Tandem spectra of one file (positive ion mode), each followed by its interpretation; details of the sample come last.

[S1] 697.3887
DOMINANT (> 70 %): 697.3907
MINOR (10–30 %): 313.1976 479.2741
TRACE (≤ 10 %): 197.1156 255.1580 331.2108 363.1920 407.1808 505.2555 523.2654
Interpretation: Ranked ion formulas (unconfirmed): C31H63NaO13P+ 0.10. Elutes at 9.1 min.

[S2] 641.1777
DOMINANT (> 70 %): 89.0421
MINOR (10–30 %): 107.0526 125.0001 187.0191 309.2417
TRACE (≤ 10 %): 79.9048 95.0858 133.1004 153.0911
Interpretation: Ranked ion formulas (unconfirmed): C29H34N2NaO11S+ 0.34. Fragments with one fitting formula: 95.0858 C7H11+. Elutes at 9.2 min.

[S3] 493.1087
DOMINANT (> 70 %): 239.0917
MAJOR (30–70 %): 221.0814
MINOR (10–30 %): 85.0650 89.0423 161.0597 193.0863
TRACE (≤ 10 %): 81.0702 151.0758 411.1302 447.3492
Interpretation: Fragments with one fitting formula: 151.0758 C9H11O2+, 85.0650 C5H9O+. Elutes at 9.3 min.

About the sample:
Organism or sample type: Pseudo-nitzschia delicatissima
MS platform: Q-Exactive
Material: culture dissolved organic matter
Extract: filtered (DOM)
Study: Pseudonitzschia Metabolomes
Keywords: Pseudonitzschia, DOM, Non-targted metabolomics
